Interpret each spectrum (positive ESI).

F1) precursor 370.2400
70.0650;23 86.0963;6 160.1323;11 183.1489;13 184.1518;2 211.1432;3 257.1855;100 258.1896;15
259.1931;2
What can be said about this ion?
Small ions: 86.0963 C5H12N+, 70.0650 C4H8N+. Formula: undetermined. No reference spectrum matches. Elutes at 3.8 min.

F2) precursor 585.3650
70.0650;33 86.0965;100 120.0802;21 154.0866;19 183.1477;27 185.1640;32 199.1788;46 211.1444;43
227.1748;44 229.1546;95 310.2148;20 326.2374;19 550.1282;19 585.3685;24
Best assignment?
Small ions: 154.0866 C8H12NO2+, 86.0965 C5H12N+, 70.0650 C4H8N+. Formula: undetermined. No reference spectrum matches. Elutes at 3.8 min.

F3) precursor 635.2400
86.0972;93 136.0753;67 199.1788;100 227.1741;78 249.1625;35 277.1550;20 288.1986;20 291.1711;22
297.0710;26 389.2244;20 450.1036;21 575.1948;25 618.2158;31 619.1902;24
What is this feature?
Small ions: 86.0972 C5H12N+. Formula: undetermined. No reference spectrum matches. Elutes at 3.8 min.

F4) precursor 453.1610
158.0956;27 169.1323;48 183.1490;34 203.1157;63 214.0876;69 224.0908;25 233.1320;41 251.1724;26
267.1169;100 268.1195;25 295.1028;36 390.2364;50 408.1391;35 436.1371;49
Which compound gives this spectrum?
Losses from the precursor: CH3NO to 408.1391. Formula: undetermined. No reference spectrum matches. Elutes at 3.8 min.

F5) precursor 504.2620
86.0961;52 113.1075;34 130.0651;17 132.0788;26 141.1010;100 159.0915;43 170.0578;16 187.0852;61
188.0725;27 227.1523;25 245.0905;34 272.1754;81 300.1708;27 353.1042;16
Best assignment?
Fragment formulas: 272.1754 C16H22N3O+, 86.0961 C5H12N+. [M+H]+ of C28H33N5O4; a weak lead is CCC(C)C(N)C(=O)NC(Cc1c[nH]c2ccccc12)C(=O)NC(Cc1c[nH]c2ccccc12)C(=O)O or something close to it. Elutes at 3.8 min.
Candidates for C28H33N5O4 [M+H]+, with the chance of each: CCC(C)C(N)C(=O)NC(Cc1c[nH]c2ccccc12)C(=O)NC(Cc1c[nH]c2ccccc12)C(=O)O (0.42); something else (0.58)

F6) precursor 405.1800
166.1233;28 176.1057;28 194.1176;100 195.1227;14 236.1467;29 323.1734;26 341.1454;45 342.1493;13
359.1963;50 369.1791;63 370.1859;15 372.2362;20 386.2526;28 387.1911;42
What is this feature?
Best ion formula, uncertain: C22H26N2NaO4+. Elutes at 3.8 min.

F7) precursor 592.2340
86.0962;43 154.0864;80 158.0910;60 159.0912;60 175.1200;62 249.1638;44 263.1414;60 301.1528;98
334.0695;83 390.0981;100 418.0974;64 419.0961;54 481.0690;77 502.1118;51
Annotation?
Small ions: 86.0962 C5H12N+. Formula: undetermined. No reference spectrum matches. Elutes at 3.8 min.

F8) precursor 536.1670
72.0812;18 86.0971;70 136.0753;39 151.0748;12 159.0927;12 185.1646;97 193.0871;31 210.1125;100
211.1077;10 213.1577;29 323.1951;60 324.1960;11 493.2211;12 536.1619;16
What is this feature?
Small ions: 159.0927 C10H11N2+, 86.0971 C5H12N+, 72.0812 C4H10N+. Formula: undetermined. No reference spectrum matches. Elutes at 3.8 min.

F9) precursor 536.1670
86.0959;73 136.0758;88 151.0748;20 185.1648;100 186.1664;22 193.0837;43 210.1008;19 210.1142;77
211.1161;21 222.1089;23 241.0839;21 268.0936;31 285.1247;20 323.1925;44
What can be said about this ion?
Small ions: 136.0758 C8H10NO+, 86.0959 C5H12N+. Formula: undetermined. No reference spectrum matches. Elutes at 3.9 min.

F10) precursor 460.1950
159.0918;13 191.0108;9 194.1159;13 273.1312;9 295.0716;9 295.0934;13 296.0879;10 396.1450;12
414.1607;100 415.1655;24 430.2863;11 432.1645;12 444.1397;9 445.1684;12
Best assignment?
Losses from the precursor: C2H4 to 432.1645. Small ions: 159.0918 C10H11N2+. Formula: undetermined. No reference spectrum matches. Elutes at 3.9 min.

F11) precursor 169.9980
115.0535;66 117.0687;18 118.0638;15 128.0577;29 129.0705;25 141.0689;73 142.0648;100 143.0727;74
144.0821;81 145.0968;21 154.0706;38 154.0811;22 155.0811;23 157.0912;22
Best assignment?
Formula: undetermined. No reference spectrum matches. Elutes at 3.9 min.

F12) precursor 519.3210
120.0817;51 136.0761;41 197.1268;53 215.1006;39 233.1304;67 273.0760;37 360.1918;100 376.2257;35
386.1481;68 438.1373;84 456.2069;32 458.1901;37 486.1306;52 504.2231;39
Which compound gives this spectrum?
Small ions: 136.0761 C8H10NO+, 120.0817 C8H10N+. Formula: undetermined. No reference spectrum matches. Elutes at 3.9 min.

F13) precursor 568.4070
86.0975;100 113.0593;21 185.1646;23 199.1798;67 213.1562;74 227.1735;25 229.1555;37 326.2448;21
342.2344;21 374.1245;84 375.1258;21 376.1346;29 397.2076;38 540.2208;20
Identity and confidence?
Formula: undetermined. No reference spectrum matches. Elutes at 3.9 min.

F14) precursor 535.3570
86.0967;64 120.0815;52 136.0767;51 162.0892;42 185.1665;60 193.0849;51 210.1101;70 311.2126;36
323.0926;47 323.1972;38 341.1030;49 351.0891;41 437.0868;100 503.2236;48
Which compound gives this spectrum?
Small ions: 136.0767 C8H10NO+, 120.0815 C8H10N+, 86.0967 C5H12N+. Formula: undetermined. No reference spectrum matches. Elutes at 3.9 min.

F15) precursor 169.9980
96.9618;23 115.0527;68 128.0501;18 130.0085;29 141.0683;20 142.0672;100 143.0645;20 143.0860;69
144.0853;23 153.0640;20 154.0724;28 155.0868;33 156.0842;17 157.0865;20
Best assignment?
Formula: undetermined. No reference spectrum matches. Elutes at 3.9 min.

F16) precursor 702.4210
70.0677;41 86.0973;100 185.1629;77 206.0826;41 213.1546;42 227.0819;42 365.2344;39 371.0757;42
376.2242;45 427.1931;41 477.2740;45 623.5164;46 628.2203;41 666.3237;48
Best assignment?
Small ions: 86.0973 C5H12N+. Formula: undetermined. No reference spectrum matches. Elutes at 3.9 min.

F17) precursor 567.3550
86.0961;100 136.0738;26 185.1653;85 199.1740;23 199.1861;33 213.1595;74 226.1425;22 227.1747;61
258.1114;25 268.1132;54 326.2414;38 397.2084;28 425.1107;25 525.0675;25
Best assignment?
Small ions: 86.0961 C5H12N+. Formula: undetermined. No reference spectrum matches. Elutes at 3.9 min.

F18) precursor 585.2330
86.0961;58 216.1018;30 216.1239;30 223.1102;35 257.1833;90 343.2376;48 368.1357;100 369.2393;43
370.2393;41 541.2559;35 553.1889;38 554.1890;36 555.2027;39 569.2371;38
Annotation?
Losses from the precursor: CH5N to 554.1890. Small ions: 86.0961 C5H12N+. Formula: undetermined. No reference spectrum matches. Elutes at 3.9 min.

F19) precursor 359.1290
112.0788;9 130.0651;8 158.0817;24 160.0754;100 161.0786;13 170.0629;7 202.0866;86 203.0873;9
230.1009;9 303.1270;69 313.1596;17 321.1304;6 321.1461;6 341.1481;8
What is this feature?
Small ions: 158.0817 C7H12NO3+, 130.0651 C9H8N+. Formula: undetermined. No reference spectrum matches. Elutes at 4.0 min.

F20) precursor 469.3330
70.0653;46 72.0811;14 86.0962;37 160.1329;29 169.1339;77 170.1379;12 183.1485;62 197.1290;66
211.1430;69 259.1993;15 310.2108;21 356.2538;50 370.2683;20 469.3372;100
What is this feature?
Small ions: 169.1339 C9H17N2O+, 86.0962 C5H12N+, 72.0811 C4H10N+, 70.0653 C4H8N+. Formula: undetermined. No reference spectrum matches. Elutes at 4.0 min.

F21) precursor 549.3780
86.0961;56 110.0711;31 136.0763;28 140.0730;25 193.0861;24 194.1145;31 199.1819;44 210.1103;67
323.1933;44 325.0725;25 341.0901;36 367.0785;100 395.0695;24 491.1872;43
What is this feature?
Small ions: 136.0763 C8H10NO+, 110.0711 C5H8N3+, 86.0961 C5H12N+. Formula: undetermined. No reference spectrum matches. Elutes at 4.0 min.

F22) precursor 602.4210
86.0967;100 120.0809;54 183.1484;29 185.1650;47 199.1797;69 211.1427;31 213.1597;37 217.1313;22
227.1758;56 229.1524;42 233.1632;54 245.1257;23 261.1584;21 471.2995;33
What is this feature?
Small ions: 120.0809 C8H10N+, 86.0967 C5H12N+. Formula: undetermined. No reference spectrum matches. Elutes at 4.0 min.

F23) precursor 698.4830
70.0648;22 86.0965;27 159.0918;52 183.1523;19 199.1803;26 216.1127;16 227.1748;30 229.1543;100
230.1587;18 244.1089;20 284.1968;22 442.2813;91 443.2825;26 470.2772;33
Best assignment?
Small ions: 159.0918 C10H11N2+, 86.0965 C5H12N+, 70.0648 C4H8N+. Formula: undetermined. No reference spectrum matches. Elutes at 4.0 min.

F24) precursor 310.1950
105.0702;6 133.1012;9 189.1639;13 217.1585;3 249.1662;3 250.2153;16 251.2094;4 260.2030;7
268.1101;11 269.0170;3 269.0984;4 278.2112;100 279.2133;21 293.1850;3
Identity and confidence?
Small ions: 133.1012 C10H13+, 105.0702 C8H9+. Formula: undetermined. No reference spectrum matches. Elutes at 4.0 min.

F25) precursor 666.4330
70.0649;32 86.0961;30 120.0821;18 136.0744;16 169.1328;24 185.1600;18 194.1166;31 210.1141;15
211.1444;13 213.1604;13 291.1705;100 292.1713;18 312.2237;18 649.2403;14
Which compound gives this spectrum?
Small ions: 86.0961 C5H12N+, 70.0649 C4H8N+. Formula: undetermined. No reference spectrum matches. Elutes at 4.0 min.

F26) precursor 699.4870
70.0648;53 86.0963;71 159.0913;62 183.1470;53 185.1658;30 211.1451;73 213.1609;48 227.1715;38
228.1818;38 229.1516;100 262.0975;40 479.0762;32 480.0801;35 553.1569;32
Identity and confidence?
Small ions: 86.0963 C5H12N+, 70.0648 C4H8N+. Formula: undetermined. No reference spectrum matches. Elutes at 4.0 min.

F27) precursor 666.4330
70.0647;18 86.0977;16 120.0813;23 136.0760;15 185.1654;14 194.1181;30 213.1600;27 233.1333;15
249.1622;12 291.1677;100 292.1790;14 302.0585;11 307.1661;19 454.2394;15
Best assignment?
Small ions: 136.0760 C8H10NO+, 120.0813 C8H10N+, 70.0647 C4H8N+. Formula: undetermined. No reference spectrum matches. Elutes at 4.0 min.

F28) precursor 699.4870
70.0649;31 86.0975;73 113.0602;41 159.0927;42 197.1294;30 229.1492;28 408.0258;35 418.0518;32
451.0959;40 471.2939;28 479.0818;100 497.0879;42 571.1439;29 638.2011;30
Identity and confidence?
Small ions: 159.0927 C10H11N2+, 113.0602 C6H9O2+, 70.0649 C4H8N+. Formula: undetermined. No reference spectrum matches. Elutes at 4.0 min.

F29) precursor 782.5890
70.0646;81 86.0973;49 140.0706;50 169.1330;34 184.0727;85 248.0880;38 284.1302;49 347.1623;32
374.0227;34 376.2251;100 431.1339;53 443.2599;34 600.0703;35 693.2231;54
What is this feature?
Small ions: 86.0973 C5H12N+, 70.0646 C4H8N+. Formula: undetermined. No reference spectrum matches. Elutes at 4.0 min.

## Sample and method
Species: Lecanicillium psalliotae
MS platform: Xevo TQ MS
Study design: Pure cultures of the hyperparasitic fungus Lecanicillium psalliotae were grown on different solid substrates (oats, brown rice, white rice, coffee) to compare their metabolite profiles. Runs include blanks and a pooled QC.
Run details: medium: oats; strain: H35
Title: L psaliote H35 pure compared on three substrates
Repository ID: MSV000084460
